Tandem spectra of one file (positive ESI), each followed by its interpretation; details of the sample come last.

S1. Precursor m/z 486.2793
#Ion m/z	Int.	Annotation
468.2698	100	C26H39NNaO5+ loss of H2O
486.2840	81	precursor
450.2607	55
469.2739	29
451.2589	22
469.2160	8
470.2768	6
452.2753	4
484.2421	4
411.2375	3
393.2454	3
458.2533	3
197.1296	3
440.2429	3
468.1353	3
123.1198	3
201.1721	3
432.2028	2
137.1372	2
227.1379	2
466.2101	2
243.1748	2
466.2543	2
171.0130	2
413.2599	2
214.1483	2
424.2666	2
375.1932	2
173.1262	2
218.1669	2
471.2386	2
393.2052	2
200.1398	2
414.2718	2
455.2104	2
404.2546	2
-> C26H41NNaO6+; most likely C26H41NO6 as [M+Na]+. No structure assigned. This scan alone may not settle the call. (p = 0.71). Retention 4.5 min.

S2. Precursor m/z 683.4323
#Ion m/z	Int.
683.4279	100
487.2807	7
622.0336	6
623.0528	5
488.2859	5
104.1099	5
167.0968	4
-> Ion formula C35H64NaO11+; adduct and structure open. This ion alone may not settle the call. Retention 6.5 min.

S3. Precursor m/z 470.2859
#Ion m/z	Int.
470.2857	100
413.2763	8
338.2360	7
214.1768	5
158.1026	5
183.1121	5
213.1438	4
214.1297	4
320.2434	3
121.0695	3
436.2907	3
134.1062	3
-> Ion formula probably C26H41NNaO5+. This scan alone may not settle the call. Retention 4.8 min.

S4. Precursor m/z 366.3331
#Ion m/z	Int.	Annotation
307.2592	100	C20H35O2+ loss of C3H9N
308.2658	27
366.3354	19	precursor
95.0897	19
109.1053	15
107.0881	13
121.1028	12	C9H13+
255.2063	12
135.1165	9	C10H15+
215.1829	9
137.1324	8	C10H17+
119.0893	7
147.1223	6
241.2036	5
109.0910	5
175.1486	5	C13H19+
207.1800	5
237.1915	5
254.2063	5
257.2274	5
309.2784	4	C20H37O2+ loss of C3H7N
176.0747	4
201.1669	4
253.9951	4
110.1001	4
189.1648	4
151.1421	4
239.1431	4
97.1073	4
195.1400	4
-> C23H44NO2+; most likely C23H44NO2 as [M]+. No structure assigned. This scan alone may not settle the call. (p = 0.70). Retention 6.0 min.

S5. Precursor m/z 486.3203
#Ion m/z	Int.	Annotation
486.3189	100	precursor
468.2978	10
397.2701	6
396.2849	6
396.2455	4
469.2916	4	C27H42NaO5+ loss of NH3
218.1924	4	C15H24N+
333.2268	4
398.2843	4
149.1396	4
95.0910	3
175.0828	3
131.0072	3
-> Ion formula C27H45NNaO5+; adduct and structure open. This ion alone may not settle the call. (p = 0.98). Retention 5.2 min.

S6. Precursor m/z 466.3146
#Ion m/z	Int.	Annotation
337.2524	100	C24H33O+
412.2793	80
213.1613	43	C16H21+
199.1501	43	C15H19+
158.0828	42	C7H12NO3+
173.1336	40	C13H17+
319.2398	40	C24H31+
161.1363	34
159.1159	33	C12H15+
185.1323	32	C14H17+
119.0876	29
413.2860	27	C23H41O6+ loss of C3H3N
147.1173	26	C11H15+
175.1474	25	C13H19+
209.1328	25	C16H17+
191.1466	21
212.1433	20	C15H18N+
241.1906	19
177.1260	18	C12H17O+
227.1414	18	C16H19O+
225.1684	18
295.2128	17	C14H31O6+
338.2695	17	C20H36NO3+
211.1436	17
320.2231	16	C19H30NO3+
199.1225	15
229.1510	15
144.0925	15
145.1047	15
109.1021	14	C8H13+
175.1172	14
238.1403	14
183.1240	14
270.1957	14
227.1822	14
160.1186	13
-> [M+H]+ of C26H43NO6; probably glycohyocholic acid, CC(CCC(=O)NCC(=O)O)C1CCC2C3C(O)C(O)C4CC(O)CCC4(C)C3CCC12C or a near isomer. (p = 0.84). Retention 4.2 min.
Structure candidates for C26H43NO6 [M+H]+, most likely first: glycohyocholic acid, CC(CCC(=O)NCC(=O)O)C1CCC2C3C(O)C(O)C4CC(O)CCC4(C)C3CCC12C, p=20%; CC(CCC(=O)NCC(=O)O)C1CCC2C3(O)CCC4CC(O)CCC4(C)C3CC(O)C12C, p=4%; something else, p=76%

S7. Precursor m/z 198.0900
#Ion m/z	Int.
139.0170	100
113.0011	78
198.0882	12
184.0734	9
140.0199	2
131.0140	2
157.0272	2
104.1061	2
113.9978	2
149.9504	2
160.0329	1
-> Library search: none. Candidate ion formulas, none certain: C5H16N3O3S+ (78% of fragment height); C6H17NO4P+ (78% of fragment height). Losses from the precursor: C3H9N to 139.0170. Retention 0.3 min.

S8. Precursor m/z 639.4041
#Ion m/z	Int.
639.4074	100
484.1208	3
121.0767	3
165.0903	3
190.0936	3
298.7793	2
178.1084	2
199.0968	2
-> Ion formula probably C33H60NaO10+. This ion alone may not settle the call. Retention 6.5 min.

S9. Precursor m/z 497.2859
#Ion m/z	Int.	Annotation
464.2844	100
208.0648	70
201.1646	62
339.2656	58	C24H35O+
215.1819	45	C13H27S+
126.0225	39
175.1503	32	C10H23S+
229.1605	28
302.1424	22
161.1318	21	C12H17+
189.1642	20	C14H21+
177.1313	19	C9H21OS+
321.2563	19	C24H33+
147.1182	19
149.1361	18
187.1519	17	C11H23S+
185.1336	15
121.1010	14	C9H13+
231.1718	14	C16H23O+
213.1570	13
107.0841	13	C8H11+
227.1818	13	C14H27S+
119.0909	13
354.1785	12
399.3271	12	C27H43O2+ loss of H2O4S
297.2521	11
109.0994	11	C8H13+
211.1472	11	C16H19+
203.1749	11
243.2102	11	C18H27+
202.1695	10
243.1700	10
253.1982	10	C16H29S+
133.1064	10
254.1972	9
297.2168	9
-> C27H45O6S+; most likely C27H48O8S as [M+H-2H2O]+. No structure assigned. Likely class: Steroids and steroid derivatives. This scan alone may not settle the call. (p = 0.78). Retention 4.8 min.

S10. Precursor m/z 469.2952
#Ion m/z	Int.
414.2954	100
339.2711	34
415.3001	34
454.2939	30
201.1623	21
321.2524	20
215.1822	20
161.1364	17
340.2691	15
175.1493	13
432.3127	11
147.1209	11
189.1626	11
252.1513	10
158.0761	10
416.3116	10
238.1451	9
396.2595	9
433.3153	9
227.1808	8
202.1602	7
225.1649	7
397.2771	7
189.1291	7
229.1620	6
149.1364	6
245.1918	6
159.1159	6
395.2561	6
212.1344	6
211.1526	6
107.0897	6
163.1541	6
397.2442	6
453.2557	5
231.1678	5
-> Ion formula probably C27H42NaO5+. This ion alone may not settle the call. Some main peaks are unassigned, so the spectrum may be mixed. Retention 5.1 min.

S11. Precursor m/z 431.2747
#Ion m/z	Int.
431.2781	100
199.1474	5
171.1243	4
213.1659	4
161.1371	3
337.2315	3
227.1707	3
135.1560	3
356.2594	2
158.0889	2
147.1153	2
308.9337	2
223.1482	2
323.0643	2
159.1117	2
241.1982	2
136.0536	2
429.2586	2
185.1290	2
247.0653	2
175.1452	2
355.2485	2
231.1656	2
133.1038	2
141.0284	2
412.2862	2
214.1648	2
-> Ion formula probably C24H40NaO5+. This scan alone may not settle the call. Retention 5.0 min.

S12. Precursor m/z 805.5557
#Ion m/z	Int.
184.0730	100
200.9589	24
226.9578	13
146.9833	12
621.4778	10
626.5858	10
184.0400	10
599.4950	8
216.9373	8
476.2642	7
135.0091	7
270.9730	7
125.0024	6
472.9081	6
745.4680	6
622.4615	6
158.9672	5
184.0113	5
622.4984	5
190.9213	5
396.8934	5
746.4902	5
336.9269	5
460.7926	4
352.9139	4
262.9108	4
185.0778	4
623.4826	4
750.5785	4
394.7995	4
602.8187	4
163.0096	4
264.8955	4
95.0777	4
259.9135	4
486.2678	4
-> Ion formula probably C46H79NO8P+. What was isolated is the M+1 isotope of that ion. (p = 0.53). Retention 8.6 min.

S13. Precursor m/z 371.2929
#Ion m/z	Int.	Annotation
215.1808	100	C16H23+
147.1195	76
135.1175	67	C10H15+
161.1344	63
201.1641	62	C15H21+
187.1477	60	C14H19+
371.2924	60	precursor
133.1020	53	C10H13+
149.1349	52
119.0877	49
109.1027	44	C8H13+
163.1512	43
121.1034	40
189.1641	39	C14H21+
159.1191	37
175.1505	34
243.2093	32	C18H27+
229.1594	31	C16H21O+
215.1500	29
115.0760	28	C6H11O2+
107.0866	27	C8H11+
229.1927	26	C17H25+
95.0886	25
177.1270	22	C12H17O+
105.0712	22	C8H9+
261.1842	22	C17H25O2+
257.1859	21
275.1913	21
199.1478	20	C15H19+
221.1571	20
202.1707	19
149.1025	18
173.1359	18
157.1077	18
211.1463	18	C16H19+
145.1000	18	C11H13+
-> [M+H-2H2O]+ of C25H42O4; probably Methyl Deoxycholate, COC(=O)CCC(C)C1CCC2C3CCC4CC(O)CCC4(C)C3CC(O)C12C or a near isomer. Likely class: Steroids and steroid derivatives. (p = 0.80). Retention 6.4 min.
Structure candidates, most likely first: Methyl Deoxycholate, COC(=O)CCC(C)C1CCC2C3CCC4CC(O)CCC4(C)C3CC(O)C12C as [M+H-2H2O]+, p=46%; COC(=O)CCC(C)C1CCC2C3C(O)CC4CC(O)CCC4(C)C3CCC12C as [M+H-2H2O]+, p=6%; COC(=O)CCC(C)C1CCC2C3CCC4C=CCCC4(C)C3CC(O)C12C as [M+H-H2O]+, p=5%; COC(=O)CCC(C)C1CCC2C3CCC4CC(O)CCC4(C)C3C(O)CC12C as [M+H-2H2O]+, p=5%; CC(CCC(=O)O)C1(C)CCC2C3C(O)CC4CC(O)CCC4(C)C3CCC21C as [M+H-2H2O]+, p=3%; something else, p=35%

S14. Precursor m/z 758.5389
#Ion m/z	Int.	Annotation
454.2956	100
758.5406	67	precursor
184.0714	53	C5H15NO4P+
455.2954	35
226.9519	27
200.9510	14
216.9240	13
454.2104	12
352.9082	9
456.2752	8	C20H43NO8P+
134.9984	6
756.5008	6
336.9189	5
436.2511	5
341.2088	5
158.9671	5	CH4O7P+
430.9102	5
133.0925	4
437.2924	4
174.9637	4
695.5217	3
217.9438	3
284.9137	3
362.9301	3
454.1364	3
294.9334	3
360.3183	3
184.8920	3
404.8350	3
148.0094	3
269.9547	3
436.2879	3
-> Ion formula probably C41H77NO9P+. Retention 8.6 min.

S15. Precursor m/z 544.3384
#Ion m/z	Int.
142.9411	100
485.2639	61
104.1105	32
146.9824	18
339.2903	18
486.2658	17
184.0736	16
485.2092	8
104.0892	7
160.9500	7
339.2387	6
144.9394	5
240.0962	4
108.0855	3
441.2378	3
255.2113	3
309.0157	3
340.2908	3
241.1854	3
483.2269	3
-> Ion formula probably C26H52NNaO7P+. This scan alone may not settle the call. Some main peaks are unassigned, so the spectrum may be mixed. Retention 6.1 min.

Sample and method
Source given for the study: animalia
Acquired on: maXis
Preparation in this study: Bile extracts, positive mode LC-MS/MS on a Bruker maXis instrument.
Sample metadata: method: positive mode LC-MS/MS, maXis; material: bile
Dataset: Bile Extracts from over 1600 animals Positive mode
